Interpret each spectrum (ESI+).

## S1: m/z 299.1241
264.0870   736 (C13H14NO5+ (loss of H2O + NH3)), 246.0765   356 (C13H12NO4+ (loss of 2 H2O + NH3)), 239.1030   302 (C11H15N2O4+ (loss of C2H4O2)), 236.0925   291 (C12H14NO4+ (loss of CH5NO2)), 222.0765   892 (C11H12NO4+ (loss of C2H7NO2)), 221.0924   390 (C11H13N2O3+ (loss of C2H6O3)), 194.0815   486 (C10H12NO3+), 187.1080   248 (C8H15N2O3+), 178.0867   302 (C10H12NO2+), 133.0862   159 (C6H13O3+), 122.0715   201, 116.0708   712 (C5H10NO2+), 97.0286   191 (C5H5O2+), 89.0599   274 (C4H9O2+), 87.0443   225 (C4H7O2+), 86.0966   387 (C5H12N+), 84.0810   327 (C5H10N+), 70.0656   999 (C4H8N+)
Assignment: Best ion formula, uncertain: C13H19N2O6+. Eluted at 0.8 min.
Chance of each structure for C13H15NO6 [M+NH4]+: O=C(O)CCc1cc(O)c2n(c1=O)C(C(=O)O)CCC2 0.16; not listed 0.84

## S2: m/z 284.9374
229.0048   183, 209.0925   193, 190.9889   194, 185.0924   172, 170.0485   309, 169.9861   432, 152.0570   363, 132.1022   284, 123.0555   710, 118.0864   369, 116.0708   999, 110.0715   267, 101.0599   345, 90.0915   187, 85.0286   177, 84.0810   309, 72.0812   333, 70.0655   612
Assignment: Likely inorganic or metal-containing ion. This scan alone may not settle the call. Eluted at 0.3 min.

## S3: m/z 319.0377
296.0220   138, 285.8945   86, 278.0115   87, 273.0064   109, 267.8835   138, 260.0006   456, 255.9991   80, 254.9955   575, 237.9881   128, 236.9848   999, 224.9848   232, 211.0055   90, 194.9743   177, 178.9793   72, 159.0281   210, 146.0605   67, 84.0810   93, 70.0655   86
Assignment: By mass alone: 84.0810 C5H10N+, 70.0655 C4H8N+. Eluted at 1.5 min.

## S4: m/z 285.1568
285.1571   999 (C12H21N4O4+ (precursor)), 267.1460   108 (C12H19N4O3+ (loss of H2O)), 243.1457   254 (C10H19N4O3+ (loss of C2H2O)), 180.1137   561 (C9H14N3O+), 180.1025   124 (C10H14NO2+), 171.1495   201 (C9H19N2O+), 153.0410   364 (C5H5N4O2+), 142.0866   153 (C7H12NO2+), 128.0821   133 (C5H10N3O+), 116.0709   588 (C5H10NO2+), 115.0869   122 (C5H11N2O+), 112.0759   125 (C6H10NO+), 100.0759   203 (C5H10NO+), 89.0421   141, 86.0967   121 (C5H12N+), 84.0811   272 (C5H10N+), 72.0812   240 (C4H10N+), 70.0656   541 (C4H8N+)
Assignment: Likely formula C12H20N4O4 ([M+H]+, ion C12H21N4O4+). Class: Carboxylic acids and derivatives. Eluted at 0.4 min.

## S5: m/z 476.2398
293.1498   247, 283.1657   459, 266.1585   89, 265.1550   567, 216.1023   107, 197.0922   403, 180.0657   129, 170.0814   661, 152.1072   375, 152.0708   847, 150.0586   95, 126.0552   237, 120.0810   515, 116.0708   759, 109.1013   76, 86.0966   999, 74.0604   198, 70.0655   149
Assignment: Ranked ion formulas (unconfirmed): C24H34N3O7+ (score 0.52, explains 94%). If right, neutral C24H33N3O7, [M+H]+. If C24H34N3O7+: peaks explained: 293.1498 C15H21N2O4+, 283.1657 C14H23N2O4+, 265.1550 C14H21N2O3+, 216.1023 C13H14NO2+, 197.0922 C9H13N2O3+, 180.0657 C9H10NO3+, 170.0814 C8H12NO3+, 152.1072 C9H14NO+, 152.0708 C8H10NO2+, 126.0552 C6H8NO2+, 120.0810 C8H10N+, 116.0708 C5H10NO2+, 109.1013 C8H13+, 86.0966 C5H12N+, 74.0604 C3H8NO+, 70.0655 C4H8N+. Eluted at 3.4 min.

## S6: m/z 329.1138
329.1136   195 (C12H22N2NaO5S+ (precursor)), 311.1035   137 (C12H20N2NaO4S+ (loss of H2O)), 269.0923   97, 268.1163   209, 267.1131   999, 265.0977   94 (C11H18N2NaO2S+ (loss of CH2O2 + H2O)), 198.1128   483 (C10H16NO3+), 187.1439   135 (C9H19N2O2+), 185.1652   99 (C10H21N2O+), 180.1023   101 (C10H14NO2+), 166.0499   116 (C8H8NO3+), 162.0553   100 (C9H8NO2+), 156.0772   96, 120.0445   177 (C7H6NO+), 116.0708   451 (C5H10NO2+), 86.0966   537 (C5H12N+), 72.0812   143 (C4H10N+), 70.0656   766 (C4H8N+)
Assignment: Best ion formula, uncertain: C12H22N2NaO5S+. This ion alone may not settle the call. Eluted at 1.8 min.

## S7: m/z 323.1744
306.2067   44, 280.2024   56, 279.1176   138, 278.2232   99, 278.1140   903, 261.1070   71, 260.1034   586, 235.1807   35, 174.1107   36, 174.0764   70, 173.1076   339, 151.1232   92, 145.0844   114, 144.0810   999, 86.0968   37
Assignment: By mass alone: 174.0764 C7H12NO4+, 173.1076 C11H13N2+, 151.1232 C9H15N2+, 144.0810 C10H10N+. Eluted at 1.7 min.

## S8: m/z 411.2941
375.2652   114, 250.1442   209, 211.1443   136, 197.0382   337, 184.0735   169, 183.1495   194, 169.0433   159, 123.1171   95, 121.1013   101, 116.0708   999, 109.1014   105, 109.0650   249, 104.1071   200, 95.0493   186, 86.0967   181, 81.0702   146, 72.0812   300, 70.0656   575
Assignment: By mass alone: 123.1171 C9H15+, 116.0708 C5H10NO2+, 109.1014 C8H13+, 109.0650 C7H9O+, 104.1071 C5H14NO+, 95.0493 C6H7O+, 86.0967 C5H12N+, 81.0702 C6H9+, 72.0812 C4H10N+, 70.0656 C4H8N+. Eluted at 2.4 min.

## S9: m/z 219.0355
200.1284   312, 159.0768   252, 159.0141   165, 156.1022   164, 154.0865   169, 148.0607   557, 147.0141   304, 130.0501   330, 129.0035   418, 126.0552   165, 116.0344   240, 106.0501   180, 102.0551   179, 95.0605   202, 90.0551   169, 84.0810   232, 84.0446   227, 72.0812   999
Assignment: Neutral losses: C2H4O2 to 159.0141. By mass alone: 148.0607 C5H10NO4+. Eluted at 0.3 min.

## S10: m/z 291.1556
291.1563   122 (C12H23N2O6+ (precursor)), 275.1507   283, 267.8837   49, 257.1401   80, 245.1501   135 (C11H21N2O4+ (loss of CH2O2)), 234.0764   999, 206.0815   425 (C11H12NO3+ (loss of CH11NO3)), 162.0552   156 (C9H8NO2+), 148.0394   76 (C8H6NO2+), 132.1022   67 (C6H14NO2+), 132.0658   663 (C5H10NO3+), 116.0708   44 (C5H10NO2+), 102.0551   154 (C4H8NO2+), 86.0966   164 (C5H12N+), 86.0602   703 (C4H8NO+), 84.0810   134 (C5H10N+), 72.0812   51 (C4H10N+), 70.0656   69 (C4H8N+)
Assignment: Likely formula C12H22N2O6 ([M+H]+, ion C12H23N2O6+). Class: Carboxylic acids and derivatives. Eluted at 0.8 min.

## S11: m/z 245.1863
245.1863   999 (C12H25N2O3+ (precursor)), 222.9318   27, 211.0965   28, 200.1284   70 (C10H18NO3+ (loss of C2H7N)), 199.1808   102 (C11H23N2O+ (loss of CH2O2)), 193.0863   28, 180.1018   42, 169.0861   52, 158.1178   43 (C8H16NO2+ (loss of C4H9NO)), 147.1172   31 (C11H15+ (loss of CH10N2O3)), 112.0758   42 (C6H10NO+), 109.0647   35 (C7H9O+), 107.0856   34 (C8H11+), 93.0700   31 (C7H9+), 86.0966   77 (C5H12N+), 72.0811   45 (C4H10N+), 60.0813   66 (C3H10N+), 58.0656   29 (C3H8N+)
Assignment: Likely formula C12H24N2O3 ([M+H]+, ion C12H25N2O3+). Eluted at 1.3 min.

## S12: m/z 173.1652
173.1651   269 (C9H21N2O+ (precursor)), 157.1420   108, 156.1386   999 (C9H18NO+ (loss of NH3)), 149.9614   57, 139.0755   50, 132.9030   57, 128.0708   49, 127.0868   53, 114.0916   147 (C6H12NO+ (loss of C3H9N)), 113.0235   341, 98.9843   55, 97.0650   125, 95.0857   53 (C7H11+ (loss of C2H10N2O)), 86.0966   103 (C5H12N+ (loss of C4H9NO)), 85.0650   75 (C5H9O+ (loss of C4H12N2)), 84.0812   68 (C5H10N+ (loss of C4H11NO)), 72.0812   466 (C4H10N+), 57.0704   64 (C4H9+)
Assignment: Best ion formula, uncertain: C9H21N2O+. This ion alone may not settle the call. Eluted at 0.6 min.

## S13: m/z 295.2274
295.2271   400 (C18H31O3+ (precursor)), 279.2323   999, 277.2165   544 (C18H29O2+ (loss of H2O)), 261.2216   348, 151.1120   315 (C10H15O+), 135.1170   355 (C10H15+), 123.1170   308 (C9H15+), 121.1014   364, 109.1013   712 (C8H13+), 107.0857   358 (C8H11+), 97.1013   304 (C7H13+), 95.0856   940 (C7H11+), 93.0700   402 (C7H9+), 83.0858   275 (C6H11+), 81.0701   998 (C6H9+), 71.0859   285 (C5H11+), 69.0703   274 (C5H9+), 67.0547   611 (C5H7+)
Assignment: The ion is C18H31O3+. Eluted at 3.6 min.

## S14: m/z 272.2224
272.2223   999 (C15H30NO3+ (precursor)), 256.1334   239, 255.2157   62, 254.2117   431 (C15H28NO2+ (loss of H2O)), 237.1488   41, 219.1380   41, 200.1437   48, 196.1124   70, 168.0808   70, 145.1015   40 (C11H13+), 132.1021   63 (C6H14NO2+), 131.0857   43 (C10H11+), 109.1015   40 (C8H13+), 107.0856   47 (C8H11+), 95.0856   78 (C7H11+), 86.0966   96 (C5H12N+), 81.0701   95 (C6H9+), 70.0655   42 (C4H8N+)
Assignment: Likely formula C15H29NO3 ([M+H]+, ion C15H30NO3+). Eluted at 2.9 min.

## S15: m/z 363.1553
347.0699   216, 235.0868   385 (C15H11N2O+), 223.0605   252 (C11H11O5+), 194.0815   842 (C10H12NO3+), 166.0865   436 (C9H12NO2+), 163.0758   234 (C10H11O2+), 152.0709   441 (C8H10NO2+), 149.0236   303 (C8H5O3+), 135.0807   338 (C9H11O+), 126.0222   278, 123.0443   999 (C7H7O2+), 121.1014   220, 119.0857   215 (C9H11+), 107.0857   273 (C8H11+), 95.0856   249 (C7H11+), 81.0702   315 (C6H9+), 79.0545   225 (C6H7+), 57.0704   318 (C4H9+)
Assignment: Best ion formula, uncertain: C18H23N2O6+. The call may need more than this one scan. Eluted at 2.6 min.

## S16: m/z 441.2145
441.2119   74 (C23H29N4O5+ (precursor)), 267.1020   151 (C17H15O3+), 229.1550   347 (C11H21N2O3+), 225.0913   155 (C15H13O2+), 206.1179   97 (C12H16NO2+), 203.0702   80 (C12H11O3+), 131.1293   480 (C5H15N4+), 120.0810   84 (C8H10N+), 116.0708   125 (C5H10NO2+), 114.1028   999 (C5H12N3+), 107.0492   124 (C7H7O+), 98.0602   68 (C5H8NO+), 97.0762   171 (C5H9N2+), 86.0966   175 (C5H12N+), 84.0811   72 (C5H10N+), 72.0812   807 (C4H10N+), 70.0655   375 (C4H8N+), 60.0562   156
Assignment: Likely formula C23H28N4O5 ([M+H]+, ion C23H29N4O5+). This scan alone may not settle the call. Eluted at 2.7 min.

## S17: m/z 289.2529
229.1438   309, 229.1338   635, 177.0549   999, 165.1276   566 (C11H17O+), 150.1280   704, 147.1170   591 (C11H15+), 146.0602   274, 145.0287   280, 133.1015   300 (C10H13+), 123.1170   287 (C9H15+), 121.1012   321, 109.1014   357 (C8H13+), 107.0857   439 (C8H11+), 105.0700   250 (C8H9+), 95.0857   366 (C7H11+), 94.0652   311, 93.0700   438 (C7H9+), 81.0702   548 (C6H9+)
Assignment: The ion is C20H33O+. Eluted at 3.2 min.

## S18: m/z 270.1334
270.1339   999 (C13H20NO5+ (precursor)), 252.1498   147, 248.9010   106, 235.0606   107, 225.0757   106 (C11H13O5+ (loss of C2H7N)), 224.1284   160 (C12H18NO3+ (loss of CH2O2)), 211.1444   136, 192.9108   164, 165.0551   189 (C9H9O3+), 149.0599   290 (C9H9O2+), 140.0707   266 (C7H10NO2+), 127.0391   397 (C6H7O3+), 121.0650   122 (C8H9O+), 86.0966   96 (C5H12N+), 85.0650   120 (C5H9O+), 84.9599   152, 72.0812   118 (C4H10N+), 70.0655   210 (C4H8N+)
Assignment: Best ion formula, uncertain: C13H20NO5+. This scan alone may not settle the call. Eluted at 0.8 min.

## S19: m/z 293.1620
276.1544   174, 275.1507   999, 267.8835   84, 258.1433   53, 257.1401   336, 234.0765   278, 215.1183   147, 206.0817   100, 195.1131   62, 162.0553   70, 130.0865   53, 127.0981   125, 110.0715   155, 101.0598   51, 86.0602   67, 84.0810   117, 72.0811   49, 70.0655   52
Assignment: Best ion formula, uncertain: C12H23N2O6+. What was isolated is the M+2 isotope of that ion. Eluted at 0.7 min.

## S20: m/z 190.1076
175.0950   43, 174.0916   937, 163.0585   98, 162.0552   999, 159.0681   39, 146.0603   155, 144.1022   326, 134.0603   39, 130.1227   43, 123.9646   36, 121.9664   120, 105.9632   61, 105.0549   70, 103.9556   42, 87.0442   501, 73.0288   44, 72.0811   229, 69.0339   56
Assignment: Best ion formula, uncertain: C8H16NO4+. Much of the strong signal is not assigned to this ion. Eluted at 1.8 min.

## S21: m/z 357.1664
277.0900   107, 276.0870   999 (C14H14NO5+ (loss of C2H11NO2)), 244.2182   60, 190.0504   75 (C10H8NO3+), 163.0756   82 (C10H11O2+), 162.0552   543 (C9H8NO2+), 152.0710   209 (C8H10NO2+), 144.0809   214 (C10H10N+), 121.0648   59 (C8H9O+), 116.0707   166 (C5H10NO2+), 105.0336   61 (C7H5O+), 100.0759   83 (C5H10NO+), 86.0967   79 (C5H12N+), 84.0811   107 (C5H10N+), 84.0445   76 (C4H6NO+), 72.0811   101 (C4H10N+), 70.0655   222 (C4H8N+), 69.0340   264 (C4H5O+)
Assignment: Best ion formula, uncertain: C16H25N2O7+. This ion alone may not settle the call. Eluted at 1.5 min.

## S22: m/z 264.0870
264.0869   41 (C13H14NO5+ (precursor)), 177.0547   35, 166.0865   162 (C9H12NO2+ (loss of C4H2O3)), 163.0585   60, 162.0552   540 (C9H8NO2+), 128.0708   36, 121.0843   48, 120.0810   329 (C8H10N+), 117.0741   30, 116.0708   336 (C5H10NO2+), 72.0811   999, 70.0655   70 (C4H8N+), 55.0548   51 (C4H7+)
Assignment: Best ion formula, uncertain: C13H14NO5+. Eluted at 1.9 min.

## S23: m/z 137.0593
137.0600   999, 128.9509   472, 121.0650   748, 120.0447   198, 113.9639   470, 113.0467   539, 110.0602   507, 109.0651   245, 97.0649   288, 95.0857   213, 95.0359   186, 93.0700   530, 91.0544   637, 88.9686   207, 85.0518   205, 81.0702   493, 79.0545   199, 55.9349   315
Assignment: Neutral losses: CO to 109.0651, CO2 to 93.0700, CH2O2 to 91.0544. By mass alone: 121.0650 C8H9O+, 109.0651 C7H9O+, 97.0649 C6H9O+, 93.0700 C7H9+, 91.0544 C7H7+, 81.0702 C6H9+, 79.0545 C6H7+. Eluted at 0.9 min.

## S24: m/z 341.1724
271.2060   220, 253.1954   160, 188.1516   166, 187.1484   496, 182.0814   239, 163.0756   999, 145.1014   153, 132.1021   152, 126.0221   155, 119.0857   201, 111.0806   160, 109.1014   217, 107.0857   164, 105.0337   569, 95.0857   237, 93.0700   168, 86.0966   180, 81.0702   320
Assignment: By mass alone: 145.1014 C11H13+, 132.1021 C6H14NO2+, 119.0857 C9H11+, 111.0806 C7H11O+, 109.1014 C8H13+, 107.0857 C8H11+, 95.0857 C7H11+, 93.0700 C7H9+, 86.0966 C5H12N+, 81.0702 C6H9+. Eluted at 3.1 min.

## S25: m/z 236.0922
236.0921   73 (C12H14NO4+ (precursor)), 221.1371   41, 220.1336   999, 178.0865   36, 175.0948   40, 174.1026   47, 174.0916   295 (C11H12NO+ (loss of CH2O3)), 149.0600   151 (C9H9O2+ (loss of C3H5NO2)), 146.0966   256 (C10H12N+ (loss of C2H2O4)), 120.0810   261 (C8H10N+), 107.0493   340 (C7H7O+), 72.0812   483 (C4H10N+)
Assignment: Likely formula C12H13NO4 ([M+H]+, ion C12H14NO4+). Class: Carboxylic acids and derivatives. This scan alone may not settle the call. Eluted at 0.6 min.
Chance of each structure for C12H13NO4 [M+H]+: 2-(2-oxopropanoylamino)-3-phenylpropanoic acid, CC(=O)C(=O)NC(Cc1ccccc1)C(=O)O 0.13; 2-(ethenoxycarbonylamino)-3-phenylpropanoic acid, C=COC(=O)NC(Cc1ccccc1)C(=O)O 0.05; not listed 0.82

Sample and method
Sample origin: Mus musculus
Acquired on: Q Exactive
Study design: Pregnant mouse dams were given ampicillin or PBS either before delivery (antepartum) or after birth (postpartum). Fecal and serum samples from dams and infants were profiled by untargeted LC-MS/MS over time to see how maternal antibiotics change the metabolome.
Material: feces
Method: C18 positive mode DDA Q Exactive
Data set: Maternal Infant Mouse Antibiotics
Keywords: antibiotics, milk
